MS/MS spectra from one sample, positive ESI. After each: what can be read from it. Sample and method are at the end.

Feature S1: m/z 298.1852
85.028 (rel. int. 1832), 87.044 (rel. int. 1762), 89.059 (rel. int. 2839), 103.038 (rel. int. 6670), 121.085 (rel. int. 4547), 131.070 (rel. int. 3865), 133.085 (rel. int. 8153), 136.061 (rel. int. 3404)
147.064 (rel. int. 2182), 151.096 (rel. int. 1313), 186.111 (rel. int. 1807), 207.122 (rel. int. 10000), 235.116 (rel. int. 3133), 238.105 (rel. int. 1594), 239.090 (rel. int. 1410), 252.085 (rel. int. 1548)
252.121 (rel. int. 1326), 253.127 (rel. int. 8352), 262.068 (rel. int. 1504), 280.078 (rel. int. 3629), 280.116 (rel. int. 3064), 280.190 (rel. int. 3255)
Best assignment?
Likely formula C12H24O7 ([M+NH4]+, ion C12H28NO7+). Estimated probability 0.79. Retention time: 2.2 min.
Peak formulas, by exact mass: 253.127 C10H21O7+ (loss of C2H7N) | 235.116 C10H19O6+ (loss of C2H9NO) | 207.122 C9H19O5+ (loss of C3H9NO2) | 186.111 C9H16NO3+ | 151.096 C6H15O4+ | 147.064 C6H11O4+ | 133.085 C6H13O3+ | 131.070 C6H11O3+ | 121.085 C5H13O3+ | 103.038 C4H7O3+ | 89.059 C4H9O2+ | 87.044 C4H7O2+ | 85.028 C4H5O2+
Structure candidates for C12H24O7 [M+NH4]+, most likely first: 26% CCOC(=O)COCCOCCOCCOCCO | 74% other

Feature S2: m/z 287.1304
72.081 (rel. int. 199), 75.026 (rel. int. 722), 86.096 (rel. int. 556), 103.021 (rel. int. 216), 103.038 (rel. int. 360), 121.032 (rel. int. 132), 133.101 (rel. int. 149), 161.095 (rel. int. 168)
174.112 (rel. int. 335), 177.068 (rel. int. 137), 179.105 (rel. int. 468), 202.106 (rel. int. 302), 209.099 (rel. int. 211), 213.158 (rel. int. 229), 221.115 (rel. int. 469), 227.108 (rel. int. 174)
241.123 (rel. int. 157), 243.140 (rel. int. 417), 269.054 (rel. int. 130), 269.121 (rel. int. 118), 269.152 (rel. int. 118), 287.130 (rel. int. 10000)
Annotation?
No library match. No confident formula. Neutral losses: CO2 to 243.140, CH2O2 to 241.123, C2H4O2 to 227.108. Small ions: 133.101 C10H13+, 103.038 C4H7O3+, 86.096 C5H12N+, 72.081 C4H10N+. Commonly read as 86.096 (leucine or isoleucine immonium), though other structures fit. Retention time: 2.2 min.

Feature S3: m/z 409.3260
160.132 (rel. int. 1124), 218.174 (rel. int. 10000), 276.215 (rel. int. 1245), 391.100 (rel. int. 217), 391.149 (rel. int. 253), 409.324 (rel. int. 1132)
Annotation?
Likely formula C20H44N2O6 ([M+H]+, ion C20H45N2O6+). Estimated probability 0.83. Retention time: 2.3 min.
Peak formulas, by exact mass: 409.324 C20H45N2O6+ precursor | 276.215 C14H30NO4+ | 218.174 C11H24NO3+ | 160.132 C8H18NO2+
Structure candidates for C20H44N2O6 [M+H]+, most likely first: 10% CC(O)COC(C)CN(CCN(CC(C)O)CC(C)OCC(C)O)CC(C)O (in silico) | 90% other

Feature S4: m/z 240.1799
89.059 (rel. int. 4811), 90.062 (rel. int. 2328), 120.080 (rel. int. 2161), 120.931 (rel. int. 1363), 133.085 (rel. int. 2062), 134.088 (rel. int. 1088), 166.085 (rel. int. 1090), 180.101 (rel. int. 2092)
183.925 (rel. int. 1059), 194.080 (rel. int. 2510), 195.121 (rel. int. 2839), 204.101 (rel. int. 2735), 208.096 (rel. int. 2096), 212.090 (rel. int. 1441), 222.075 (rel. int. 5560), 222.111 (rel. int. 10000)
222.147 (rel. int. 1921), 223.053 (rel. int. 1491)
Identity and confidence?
Tentative composition C10H26NO5+. The call may need more than this one scan. Retention time: 2.3 min.

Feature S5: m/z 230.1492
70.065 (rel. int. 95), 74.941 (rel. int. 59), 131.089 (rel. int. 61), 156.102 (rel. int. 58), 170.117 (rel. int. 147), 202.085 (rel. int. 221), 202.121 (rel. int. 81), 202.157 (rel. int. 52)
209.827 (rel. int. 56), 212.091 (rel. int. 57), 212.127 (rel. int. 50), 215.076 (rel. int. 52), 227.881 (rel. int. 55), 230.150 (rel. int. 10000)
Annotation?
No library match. No confident formula. Small ions: 170.117 C9H16NO2+, 70.065 C4H8N+. Commonly read as 70.065 (proline immonium), though other structures fit. Retention time: 2.4 min.

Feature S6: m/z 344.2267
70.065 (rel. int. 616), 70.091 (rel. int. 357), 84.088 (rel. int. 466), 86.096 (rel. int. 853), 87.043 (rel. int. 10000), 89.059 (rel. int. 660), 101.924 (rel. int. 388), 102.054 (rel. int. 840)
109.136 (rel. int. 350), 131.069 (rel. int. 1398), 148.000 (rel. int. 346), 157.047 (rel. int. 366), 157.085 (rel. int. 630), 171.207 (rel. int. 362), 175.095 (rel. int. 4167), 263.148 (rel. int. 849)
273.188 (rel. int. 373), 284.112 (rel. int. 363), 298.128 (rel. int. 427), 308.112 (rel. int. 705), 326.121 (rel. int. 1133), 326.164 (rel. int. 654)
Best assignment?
Likely heptaethylene glycol, OCCOCCOCCOCCOCCOCCOCCO (C14H30O8, [M+NH4]+). Estimated probability 0.78. Retention time: 2.4 min.
Peak formulas, by exact mass: 263.148 C12H23O6+ (loss of C2H11NO2) | 175.095 C8H15O4+ | 157.085 C8H13O3+ | 131.069 C6H11O3+ | 89.059 C4H9O2+ (piece *CCOCCO) | 87.043 C4H7O2+
Structure candidates for C14H30O8 [M+NH4]+, most likely first: 78% heptaethylene glycol, OCCOCCOCCOCCOCCOCCOCCO | 22% other

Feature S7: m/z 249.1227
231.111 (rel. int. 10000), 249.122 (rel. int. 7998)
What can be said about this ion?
Likely formula C13H16N2O3 ([M+H]+, ion C13H17N2O3+). A better scan would help confirm this. Estimated probability 0.86. Retention time: 2.4 min.
Peak formulas, by exact mass: 249.122 C13H17N2O3+ precursor | 231.111 C13H15N2O2+ (loss of H2O)

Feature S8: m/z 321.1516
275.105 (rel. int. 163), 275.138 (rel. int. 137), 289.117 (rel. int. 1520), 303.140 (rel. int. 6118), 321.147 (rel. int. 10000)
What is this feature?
Tentative composition C17H22NO5+. What was isolated is the M+1 isotope of that ion. Retention time: 2.4 min.

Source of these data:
Source given for the study: environmental samples
MS platform: LTQ Orbitrap Elite
Run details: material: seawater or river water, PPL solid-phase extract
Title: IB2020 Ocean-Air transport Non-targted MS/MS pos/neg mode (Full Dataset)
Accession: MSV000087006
